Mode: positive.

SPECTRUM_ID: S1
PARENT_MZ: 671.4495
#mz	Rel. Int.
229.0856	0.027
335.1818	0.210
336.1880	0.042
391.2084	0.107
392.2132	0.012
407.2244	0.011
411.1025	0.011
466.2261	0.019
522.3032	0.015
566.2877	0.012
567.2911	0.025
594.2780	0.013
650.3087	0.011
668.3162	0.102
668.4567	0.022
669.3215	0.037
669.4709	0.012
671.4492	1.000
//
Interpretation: Ion C38H64NaO8+, likely [M+Na]+ of C38H64O8; structure open. Confidence 0.74. RT = 661 s.
Peak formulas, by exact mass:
- 229.0856: C14H13O3+
- 335.1818: C17H28NaO5+
- 391.2084: C20H32NaO6+
- 671.4492: C38H64NaO8+ precursor

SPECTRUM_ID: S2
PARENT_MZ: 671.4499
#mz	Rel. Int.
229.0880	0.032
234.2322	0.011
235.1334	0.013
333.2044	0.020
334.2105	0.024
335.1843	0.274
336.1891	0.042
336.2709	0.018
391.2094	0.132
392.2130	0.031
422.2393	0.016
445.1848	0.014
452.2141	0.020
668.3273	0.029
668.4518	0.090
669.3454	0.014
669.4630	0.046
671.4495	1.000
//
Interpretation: Best ion formula, uncertain: C38H64NaO8+. Confidence 0.60. RT = 663 s.
Peak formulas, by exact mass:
- 235.1334: C14H19O3+
- 335.1843: C19H27O5+
- 445.1848: C22H30NaO8+
- 671.4495: C38H64NaO8+ precursor

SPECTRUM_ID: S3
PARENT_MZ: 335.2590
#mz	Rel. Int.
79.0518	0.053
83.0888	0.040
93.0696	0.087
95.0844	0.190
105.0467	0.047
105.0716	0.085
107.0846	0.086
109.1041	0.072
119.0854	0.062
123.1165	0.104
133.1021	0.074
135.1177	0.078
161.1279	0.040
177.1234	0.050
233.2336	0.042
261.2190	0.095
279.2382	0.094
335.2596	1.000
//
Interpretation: Best ion formula, uncertain: C21H35O3+. RT = 664 s

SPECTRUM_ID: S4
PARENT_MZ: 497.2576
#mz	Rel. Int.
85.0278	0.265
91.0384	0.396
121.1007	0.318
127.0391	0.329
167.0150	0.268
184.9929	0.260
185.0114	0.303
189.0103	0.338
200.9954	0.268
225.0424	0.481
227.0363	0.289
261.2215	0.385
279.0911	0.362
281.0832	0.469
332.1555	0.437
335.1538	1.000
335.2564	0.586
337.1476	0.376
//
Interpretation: Fragments with one fitting formula: 127.0391 C6H7O3+, 121.1007 C9H13+, 91.0384 C3H7O3+, 85.0278 C4H5O2+. RT = 664 s

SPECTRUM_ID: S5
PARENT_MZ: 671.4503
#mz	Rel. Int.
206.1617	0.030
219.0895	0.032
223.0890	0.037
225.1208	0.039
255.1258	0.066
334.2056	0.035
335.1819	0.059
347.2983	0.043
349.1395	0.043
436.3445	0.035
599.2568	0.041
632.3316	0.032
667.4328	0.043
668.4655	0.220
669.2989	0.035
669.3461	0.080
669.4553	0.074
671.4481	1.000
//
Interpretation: Best ion formula, uncertain: C38H64NaO8+. A better scan would help confirm this. RT = 665 s

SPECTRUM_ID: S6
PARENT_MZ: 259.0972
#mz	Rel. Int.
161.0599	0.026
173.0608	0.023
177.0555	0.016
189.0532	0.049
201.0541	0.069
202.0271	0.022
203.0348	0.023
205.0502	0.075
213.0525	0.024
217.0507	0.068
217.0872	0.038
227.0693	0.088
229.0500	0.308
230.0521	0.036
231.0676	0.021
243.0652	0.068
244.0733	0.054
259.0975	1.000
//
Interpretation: Best ion formula, uncertain: C15H15O4+. A better scan would help confirm this. Confidence 0.87. RT = 669 s.
Peak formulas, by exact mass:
- 161.0599: C10H9O2+ loss of C5H6O2
- 201.0541: C12H9O3+ loss of C3H6O
- 205.0502: C11H9O4+ loss of C4H6
- 227.0693: C14H11O3+ loss of CH4O
- 229.0500: C13H9O4+ loss of C2H6
- 243.0652: C14H11O4+ loss of CH4
- 244.0733: C14H12O4+•
- 259.0975: C15H15O4+ precursor

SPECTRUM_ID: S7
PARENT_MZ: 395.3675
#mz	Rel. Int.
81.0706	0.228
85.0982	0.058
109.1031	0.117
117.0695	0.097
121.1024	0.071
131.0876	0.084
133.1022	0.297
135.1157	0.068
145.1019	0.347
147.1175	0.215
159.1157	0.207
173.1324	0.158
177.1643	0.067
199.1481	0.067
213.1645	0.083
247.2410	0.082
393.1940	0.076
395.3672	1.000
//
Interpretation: Best ion formula, uncertain: C29H47+. A better scan would help confirm this. Confidence 0.86. RT = 671 s.
Ranked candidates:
- Ikshusterol, CCC(CCC(C)C1CCC2C3C(O)C=C4CC(O)CCC4(C)C3CCC12C)C(C)C as [M+H-2H2O]+ (15%)
- Stigmast-4-ene-3,6-diol, CCC(CCC(C)C1CCC2C3CC(O)C4=CC(O)CCC4(C)C3CCC12C)C(C)C as [M+H-2H2O]+ (4%)
- CCC(CCC(C)C1CCC2C3C=CC4=CC=CCC4(C)C3CCC12C)C(C)C as [M+H]+ (3%)
- other (78%)
Peak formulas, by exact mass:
- 81.0706: C6H9+
- 117.0695: C9H9+
- 135.1157: C10H15+
- 145.1019: C11H13+
- 147.1175: C11H15+
- 159.1157: C12H15+
- 173.1324: C13H17+
- 177.1643: C13H21+
- 199.1481: C15H19+
- 213.1645: C16H21+
- 247.2410: C18H31+
- 395.3672: C29H47+ precursor

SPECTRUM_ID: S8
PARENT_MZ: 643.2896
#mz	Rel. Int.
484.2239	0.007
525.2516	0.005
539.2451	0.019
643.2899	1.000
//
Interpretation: Ion C37H40N4NaO5+, likely [M+Na]+ of C37H40N4O5; structure open. Another ion of the same compound would help confirm this. Confidence 0.74. RT = 672 s.
Peak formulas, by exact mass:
- 539.2451: C35H31N4O2+
- 643.2899: C37H40N4NaO5+ precursor

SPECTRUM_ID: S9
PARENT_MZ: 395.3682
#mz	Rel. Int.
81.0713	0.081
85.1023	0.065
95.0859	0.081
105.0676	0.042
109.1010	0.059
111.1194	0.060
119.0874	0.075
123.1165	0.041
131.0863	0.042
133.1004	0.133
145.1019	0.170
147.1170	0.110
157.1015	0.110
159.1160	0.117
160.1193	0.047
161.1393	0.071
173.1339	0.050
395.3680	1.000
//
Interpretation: Best ion formula, uncertain: C29H47+. Confidence 0.83. RT = 672 s.
Peak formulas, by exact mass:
- 95.0859: C7H11+
- 109.1010: C8H13+
- 123.1165: C9H15+
- 131.0863: C10H11+
- 133.1004: C10H13+
- 145.1019: C11H13+
- 147.1170: C11H15+
- 157.1015: C12H13+
- 159.1160: C12H15+
- 395.3680: C29H47+ precursor

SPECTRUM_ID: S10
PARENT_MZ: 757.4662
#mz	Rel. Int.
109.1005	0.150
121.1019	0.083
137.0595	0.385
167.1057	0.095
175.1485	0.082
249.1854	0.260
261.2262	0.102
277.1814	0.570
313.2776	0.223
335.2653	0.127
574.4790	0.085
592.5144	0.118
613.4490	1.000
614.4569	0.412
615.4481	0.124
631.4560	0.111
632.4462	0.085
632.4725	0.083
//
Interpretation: Fragments with one fitting formula: 109.1005 C8H13+. RT = 674 s

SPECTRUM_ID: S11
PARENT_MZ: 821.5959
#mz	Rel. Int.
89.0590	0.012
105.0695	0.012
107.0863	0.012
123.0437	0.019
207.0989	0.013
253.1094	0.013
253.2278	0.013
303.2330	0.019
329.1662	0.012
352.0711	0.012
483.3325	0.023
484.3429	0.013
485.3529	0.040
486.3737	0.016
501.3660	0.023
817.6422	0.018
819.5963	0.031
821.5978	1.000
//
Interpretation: Fragments with one fitting formula: 105.0695 C8H9+, 89.0590 C4H9O2+. Commonly read as 89.0590 (polyethylene glycol unit), though other structures fit. RT = 675 s

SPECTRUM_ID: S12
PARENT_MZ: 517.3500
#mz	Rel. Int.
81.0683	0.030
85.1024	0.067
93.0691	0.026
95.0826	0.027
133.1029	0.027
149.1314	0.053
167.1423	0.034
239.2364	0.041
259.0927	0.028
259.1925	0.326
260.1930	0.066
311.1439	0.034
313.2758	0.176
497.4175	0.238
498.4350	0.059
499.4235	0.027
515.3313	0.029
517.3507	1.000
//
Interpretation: Fragments with one fitting formula: 93.0691 C7H9+. RT = 676 s

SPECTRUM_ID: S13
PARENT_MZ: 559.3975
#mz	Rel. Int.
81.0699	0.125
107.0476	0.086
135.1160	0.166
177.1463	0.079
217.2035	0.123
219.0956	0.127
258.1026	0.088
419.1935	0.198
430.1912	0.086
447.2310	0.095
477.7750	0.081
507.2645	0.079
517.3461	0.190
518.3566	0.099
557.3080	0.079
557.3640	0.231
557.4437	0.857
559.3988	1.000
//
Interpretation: Best ion formula, uncertain: C34H55O6+. A better scan would help confirm this. RT = 676 s

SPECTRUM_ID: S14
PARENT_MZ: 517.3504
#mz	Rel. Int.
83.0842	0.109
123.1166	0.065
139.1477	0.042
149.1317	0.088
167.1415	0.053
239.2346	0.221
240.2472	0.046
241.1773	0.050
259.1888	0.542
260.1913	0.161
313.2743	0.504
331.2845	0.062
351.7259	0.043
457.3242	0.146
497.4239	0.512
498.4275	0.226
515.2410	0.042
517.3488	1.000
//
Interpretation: Fragments with one fitting formula: 149.1317 C11H17+, 139.1477 C10H19+, 123.1166 C9H15+. RT = 677 s

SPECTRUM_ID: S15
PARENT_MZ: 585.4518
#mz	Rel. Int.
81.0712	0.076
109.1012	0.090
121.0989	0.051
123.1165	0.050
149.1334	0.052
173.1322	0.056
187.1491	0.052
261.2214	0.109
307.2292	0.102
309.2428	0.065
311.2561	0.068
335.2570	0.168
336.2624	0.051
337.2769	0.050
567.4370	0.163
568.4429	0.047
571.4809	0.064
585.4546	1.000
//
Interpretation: Fragments with one fitting formula: 173.1322 C13H17+, 123.1165 C9H15+, 109.1012 C8H13+. RT = 681 s

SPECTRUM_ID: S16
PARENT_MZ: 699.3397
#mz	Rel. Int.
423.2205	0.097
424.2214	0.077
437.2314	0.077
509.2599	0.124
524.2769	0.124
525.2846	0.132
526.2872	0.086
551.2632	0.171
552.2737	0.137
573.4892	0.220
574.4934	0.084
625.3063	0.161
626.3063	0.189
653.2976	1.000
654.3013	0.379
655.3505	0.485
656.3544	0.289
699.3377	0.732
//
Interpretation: Precursor loses CO2 to 655.3505, C2H6O to 653.2976. RT = 682 s

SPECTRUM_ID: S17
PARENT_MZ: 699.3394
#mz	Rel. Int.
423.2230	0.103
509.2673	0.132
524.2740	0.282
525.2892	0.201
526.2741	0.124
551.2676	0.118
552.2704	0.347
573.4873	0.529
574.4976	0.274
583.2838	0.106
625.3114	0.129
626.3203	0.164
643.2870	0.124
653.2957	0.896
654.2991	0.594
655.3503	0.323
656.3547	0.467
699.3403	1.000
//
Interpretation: Precursor loses CO2 to 655.3503, C2H6O to 653.2957. RT = 683 s

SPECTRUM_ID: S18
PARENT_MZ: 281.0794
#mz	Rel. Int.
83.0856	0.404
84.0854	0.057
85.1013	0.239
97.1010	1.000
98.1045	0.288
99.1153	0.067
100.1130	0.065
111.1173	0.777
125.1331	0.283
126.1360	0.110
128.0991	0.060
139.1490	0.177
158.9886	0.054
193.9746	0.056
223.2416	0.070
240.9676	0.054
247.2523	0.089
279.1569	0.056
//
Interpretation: Fragments with one fitting formula: 125.1331 C9H17+, 111.1173 C8H15+, 97.1010 C7H13+, 85.1013 C6H13+, 83.0856 C6H11+. Ranked ion formulas (unconfirmed): C9H17N2O6S+ (score 0.10, explains 49%). RT = 683 s

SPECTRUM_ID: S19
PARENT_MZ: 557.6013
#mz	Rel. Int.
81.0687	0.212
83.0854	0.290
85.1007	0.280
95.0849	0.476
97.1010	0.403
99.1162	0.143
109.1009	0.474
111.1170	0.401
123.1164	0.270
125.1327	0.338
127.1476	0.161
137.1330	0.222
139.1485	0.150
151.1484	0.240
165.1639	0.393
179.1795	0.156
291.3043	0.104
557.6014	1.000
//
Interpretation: Best ion formula, uncertain: C40H77+. Confidence 0.90. RT = 684 s.
Peak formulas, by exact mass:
- 83.0854: C6H11+
- 85.1007: C6H13+
- 95.0849: C7H11+
- 97.1010: C7H13+
- 99.1162: C7H15+
- 109.1009: C8H13+
- 111.1170: C8H15+
- 123.1164: C9H15+
- 125.1327: C9H17+
- 127.1476: C9H19+
- 137.1330: C10H17+
- 139.1485: C10H19+
- 151.1484: C11H19+
- 165.1639: C12H21+
- 179.1795: C13H23+
- 291.3043: C21H39+
- 557.6014: C40H77+ precursor

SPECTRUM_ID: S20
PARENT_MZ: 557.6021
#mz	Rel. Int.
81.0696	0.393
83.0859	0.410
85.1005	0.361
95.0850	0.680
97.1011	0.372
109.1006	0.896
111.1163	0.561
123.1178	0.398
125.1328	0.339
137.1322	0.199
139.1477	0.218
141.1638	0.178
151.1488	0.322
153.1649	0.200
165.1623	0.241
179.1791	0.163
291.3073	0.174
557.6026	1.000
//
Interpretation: Best ion formula, uncertain: C40H77+. Confidence 0.90. RT = 687 s.
Peak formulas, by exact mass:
- 81.0696: C6H9+
- 83.0859: C6H11+
- 85.1005: C6H13+
- 95.0850: C7H11+
- 97.1011: C7H13+
- 109.1006: C8H13+
- 111.1163: C8H15+
- 125.1328: C9H17+
- 137.1322: C10H17+
- 139.1477: C10H19+
- 141.1638: C10H21+
- 151.1488: C11H19+
- 179.1791: C13H23+
- 557.6026: C40H77+ precursor

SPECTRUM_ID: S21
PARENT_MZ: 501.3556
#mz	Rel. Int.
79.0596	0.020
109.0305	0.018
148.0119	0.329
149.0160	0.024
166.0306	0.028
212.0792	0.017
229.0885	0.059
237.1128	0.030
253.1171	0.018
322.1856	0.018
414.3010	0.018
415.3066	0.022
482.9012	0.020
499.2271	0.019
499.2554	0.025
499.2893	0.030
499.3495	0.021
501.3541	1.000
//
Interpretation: Best ion formula, uncertain: C29H50NaO5+. Another ion of the same compound would help confirm this. RT = 688 s

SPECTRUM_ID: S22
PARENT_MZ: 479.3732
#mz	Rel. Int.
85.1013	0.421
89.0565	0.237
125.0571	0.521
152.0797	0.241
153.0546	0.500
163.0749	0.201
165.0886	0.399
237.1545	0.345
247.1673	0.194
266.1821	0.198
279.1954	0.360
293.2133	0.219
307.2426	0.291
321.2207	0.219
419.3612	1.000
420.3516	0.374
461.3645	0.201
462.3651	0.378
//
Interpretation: Best ion formula, uncertain: C29H51O5+. Some main peaks are unassigned, so the spectrum may be mixed. RT = 689 s

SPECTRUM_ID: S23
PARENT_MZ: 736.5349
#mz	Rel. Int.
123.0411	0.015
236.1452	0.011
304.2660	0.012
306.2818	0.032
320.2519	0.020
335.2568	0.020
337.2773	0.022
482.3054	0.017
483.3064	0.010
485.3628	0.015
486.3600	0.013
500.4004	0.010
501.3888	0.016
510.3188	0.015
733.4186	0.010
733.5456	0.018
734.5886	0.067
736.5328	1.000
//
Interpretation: Best ion formula, uncertain: C40H75NNaO9+. A better scan would help confirm this. RT = 691 s

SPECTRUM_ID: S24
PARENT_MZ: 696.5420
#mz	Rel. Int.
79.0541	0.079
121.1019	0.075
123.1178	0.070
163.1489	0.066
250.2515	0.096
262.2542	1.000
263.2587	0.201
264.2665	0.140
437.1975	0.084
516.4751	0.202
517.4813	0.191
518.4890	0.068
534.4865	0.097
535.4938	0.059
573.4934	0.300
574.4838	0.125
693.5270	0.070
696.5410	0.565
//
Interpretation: The ion is C40H74NO8+. RT = 694 s

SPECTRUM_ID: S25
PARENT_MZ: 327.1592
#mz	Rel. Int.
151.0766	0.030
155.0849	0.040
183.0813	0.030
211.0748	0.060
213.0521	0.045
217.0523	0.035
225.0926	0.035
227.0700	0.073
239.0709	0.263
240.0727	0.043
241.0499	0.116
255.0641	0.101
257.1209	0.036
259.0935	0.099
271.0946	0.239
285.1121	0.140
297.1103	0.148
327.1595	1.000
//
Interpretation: Ion C20H23O4+, likely [M+H]+ of C20H22O4; structure open. A better scan would help confirm this. Confidence 0.73. RT = 695 s.
Peak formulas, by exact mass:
- 155.0849: C12H11+
- 211.0748: C14H11O2+
- 227.0700: C14H11O3+
- 239.0709: C15H11O3+ loss of C5H12O
- 241.0499: C14H9O4+ loss of C6H14
- 255.0641: C15H11O4+ loss of C5H12
- 285.1121: C17H17O4+ loss of C3H6
- 327.1595: C20H23O4+ precursor

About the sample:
Organism: Citrus sinensis
Acquired on: maXis 4G
Preparation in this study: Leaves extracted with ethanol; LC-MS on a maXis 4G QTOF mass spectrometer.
Extract: ethanol
Material: leaf
Method: maXis 4G LC-MS
Title: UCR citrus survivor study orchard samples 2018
